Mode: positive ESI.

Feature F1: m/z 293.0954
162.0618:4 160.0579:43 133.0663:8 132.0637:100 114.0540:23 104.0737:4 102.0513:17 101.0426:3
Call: [M+H]+ of C10H16N2O8, probably EDTA, O=C(O)CN(CCN(CC(=O)O)CC(=O)O)CC(=O)O. Class: Carboxylic acids and derivatives. This scan alone may not settle the call. Confidence 0.80. Eluted at 4.7 min.
Candidates for C10H16N2O8 [M+H]+, with the chance of each: EDTA, O=C(O)CN(CCN(CC(=O)O)CC(=O)O)CC(=O)O: 80%; something else: 20%
Peak assignments: 132.0637 C5H10NO3+ loss of C5H7NO5; 114.0540 C5H8NO2+ loss of C5H9NO6

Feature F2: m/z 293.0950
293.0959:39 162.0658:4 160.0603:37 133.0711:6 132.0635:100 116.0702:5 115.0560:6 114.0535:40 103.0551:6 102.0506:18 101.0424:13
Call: Ion formula probably C10H17N2O8+. This scan alone may not settle the call. Eluted at 4.7 min.

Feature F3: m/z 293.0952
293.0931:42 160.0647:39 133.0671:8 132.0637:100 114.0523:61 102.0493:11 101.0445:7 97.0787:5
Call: Ion formula probably C10H17N2O8+. This scan alone may not settle the call. Eluted at 4.8 min.

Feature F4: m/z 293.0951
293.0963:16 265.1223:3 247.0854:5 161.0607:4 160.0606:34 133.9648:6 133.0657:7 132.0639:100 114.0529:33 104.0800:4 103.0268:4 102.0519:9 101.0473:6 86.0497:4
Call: [M+H]+ of C10H16N2O8, probably EDTA, O=C(O)CN(CCN(CC(=O)O)CC(=O)O)CC(=O)O. Class: Carboxylic acids and derivatives. This scan alone may not settle the call. Confidence 0.80. Eluted at 4.8 min.
Candidates for C10H16N2O8 [M+H]+, with the chance of each: EDTA, O=C(O)CN(CCN(CC(=O)O)CC(=O)O)CC(=O)O: 80%; something else: 20%
Peak assignments: 293.0963 C10H17N2O8+ (precursor); 132.0639 C5H10NO3+ loss of C5H7NO5

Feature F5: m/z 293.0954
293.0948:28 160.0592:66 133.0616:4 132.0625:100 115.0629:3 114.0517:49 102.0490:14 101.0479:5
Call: Ion formula probably C10H17N2O8+. This scan alone may not settle the call. Eluted at 4.8 min.

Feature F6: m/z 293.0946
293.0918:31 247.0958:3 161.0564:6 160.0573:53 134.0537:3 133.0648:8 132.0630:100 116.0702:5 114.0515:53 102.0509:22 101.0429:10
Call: Composition C10H17N2O8+; not identified further. This scan alone may not settle the call. Eluted at 4.8 min.

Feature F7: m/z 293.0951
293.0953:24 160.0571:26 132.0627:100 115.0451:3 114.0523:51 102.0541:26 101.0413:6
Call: Ion formula probably C10H17N2O8+. This scan alone may not settle the call. Eluted at 4.9 min.

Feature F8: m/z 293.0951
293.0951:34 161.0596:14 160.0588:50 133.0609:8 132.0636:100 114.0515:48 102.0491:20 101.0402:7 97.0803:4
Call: Composition C10H17N2O8+; not identified further. This scan alone may not settle the call. Eluted at 4.9 min.

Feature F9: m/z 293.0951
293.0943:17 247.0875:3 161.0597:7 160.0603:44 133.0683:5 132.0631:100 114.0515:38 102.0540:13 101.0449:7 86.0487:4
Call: Composition C10H17N2O8+; not identified further. This scan alone may not settle the call. Eluted at 5.0 min.

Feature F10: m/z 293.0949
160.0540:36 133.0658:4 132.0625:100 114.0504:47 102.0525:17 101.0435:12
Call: Composition C10H17N2O8+; not identified further. This scan alone may not settle the call. Eluted at 5.0 min.

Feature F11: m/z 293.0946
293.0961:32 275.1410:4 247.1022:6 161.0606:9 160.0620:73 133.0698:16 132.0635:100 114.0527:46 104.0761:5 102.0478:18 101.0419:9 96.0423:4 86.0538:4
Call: Ion formula probably C10H17N2O8+. This scan alone may not settle the call. Eluted at 5.0 min.

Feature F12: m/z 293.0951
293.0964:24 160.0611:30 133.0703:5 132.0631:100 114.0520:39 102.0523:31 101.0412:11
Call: Composition C10H17N2O8+; not identified further. This scan alone may not settle the call. Eluted at 5.1 min.

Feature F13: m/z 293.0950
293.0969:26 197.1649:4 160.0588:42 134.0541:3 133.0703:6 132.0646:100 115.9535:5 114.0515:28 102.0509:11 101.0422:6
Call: Tentatively EDTA, O=C(O)CN(CCN(CC(=O)O)CC(=O)O)CC(=O)O (C10H16N2O8, [M+H]+). Class: Carboxylic acids and derivatives. This scan alone may not settle the call. Confidence 0.63. Eluted at 5.1 min.
Candidates for C10H16N2O8 [M+H]+, with the chance of each: EDTA, O=C(O)CN(CCN(CC(=O)O)CC(=O)O)CC(=O)O: 63%; O=COCN(CCN(CC(=O)O)CC(=O)O)CC(=O)O: 6%; O=C(O)CN(C=C(O)O)CCN(CC(=O)O)CC(=O)O: 4%; something else: 27%
Peak assignments: 293.0969 C10H17N2O8+ (precursor); 160.0588 C6H10NO4+ loss of C4H7NO4; 132.0646 C5H10NO3+ loss of C5H7NO5

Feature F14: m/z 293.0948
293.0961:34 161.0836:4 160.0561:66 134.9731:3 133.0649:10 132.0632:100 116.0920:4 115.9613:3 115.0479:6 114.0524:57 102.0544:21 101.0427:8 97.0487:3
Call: Composition C10H17N2O8+; not identified further. This scan alone may not settle the call. Eluted at 5.2 min.

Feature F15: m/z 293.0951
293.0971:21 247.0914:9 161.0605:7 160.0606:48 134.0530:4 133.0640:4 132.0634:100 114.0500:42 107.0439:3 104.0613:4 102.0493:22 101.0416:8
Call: Composition C10H17N2O8+; not identified further. This scan alone may not settle the call. Eluted at 5.2 min.

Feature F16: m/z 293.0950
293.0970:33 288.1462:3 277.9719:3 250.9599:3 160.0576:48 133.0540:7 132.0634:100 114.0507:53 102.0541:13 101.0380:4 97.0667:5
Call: Composition C10H17N2O8+; not identified further. This scan alone may not settle the call. Eluted at 5.3 min.

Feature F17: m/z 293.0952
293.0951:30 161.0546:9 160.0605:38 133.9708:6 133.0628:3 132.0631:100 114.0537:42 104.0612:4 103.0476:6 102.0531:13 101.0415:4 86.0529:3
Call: Ion formula probably C10H17N2O8+. This scan alone may not settle the call. Eluted at 5.4 min.

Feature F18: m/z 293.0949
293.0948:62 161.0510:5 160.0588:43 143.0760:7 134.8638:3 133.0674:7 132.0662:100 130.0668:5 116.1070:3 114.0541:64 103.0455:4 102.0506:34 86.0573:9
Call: Ion formula probably C10H17N2O8+. This scan alone may not settle the call. Eluted at 5.4 min.

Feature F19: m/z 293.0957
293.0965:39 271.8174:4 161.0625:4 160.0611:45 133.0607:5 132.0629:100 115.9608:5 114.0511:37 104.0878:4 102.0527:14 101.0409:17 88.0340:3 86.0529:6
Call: Ion formula probably C10H17N2O8+. This scan alone may not settle the call. Eluted at 5.5 min.

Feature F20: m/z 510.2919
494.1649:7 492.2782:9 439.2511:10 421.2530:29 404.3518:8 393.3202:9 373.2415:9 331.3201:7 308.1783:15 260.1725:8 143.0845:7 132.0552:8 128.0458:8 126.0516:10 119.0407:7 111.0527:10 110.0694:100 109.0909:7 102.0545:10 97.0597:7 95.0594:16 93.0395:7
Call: By mass alone: 143.0845 C11H11+, 102.0545 C4H8NO2+, 95.0594 C5H7N2+. Eluted at 5.5 min.

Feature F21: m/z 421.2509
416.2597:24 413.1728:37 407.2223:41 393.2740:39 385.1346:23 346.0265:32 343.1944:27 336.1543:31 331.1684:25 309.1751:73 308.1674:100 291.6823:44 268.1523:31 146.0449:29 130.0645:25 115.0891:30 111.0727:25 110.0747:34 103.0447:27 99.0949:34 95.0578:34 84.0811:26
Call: By mass alone: 130.0645 C9H8N+, 84.0811 C5H10N+. Commonly read as 130.0645 (indole methylene), 84.0811 (lysine or pipecolate immonium), though other structures fit. Eluted at 5.5 min.

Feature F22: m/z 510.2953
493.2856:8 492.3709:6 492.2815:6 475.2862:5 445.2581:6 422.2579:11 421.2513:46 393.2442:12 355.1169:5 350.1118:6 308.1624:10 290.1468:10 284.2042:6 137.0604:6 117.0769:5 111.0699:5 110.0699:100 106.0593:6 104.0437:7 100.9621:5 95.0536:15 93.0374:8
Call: Formula candidates: C26H44N3O5S+ 0.24. By mass alone: 110.0699 C5H8N3+. Commonly read as 110.0699 (histidine immonium), though other structures fit. Eluted at 5.6 min.

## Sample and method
Source: Homo sapiens
Instrument: micrOTOF-Q II
Dataset: Study on the metabolomics and lipidomics approach of cells infected by SARS-CoV-2 virus
Keywords: mass spectrometry, metabolomics, lipidomics, SARS-CoV-2
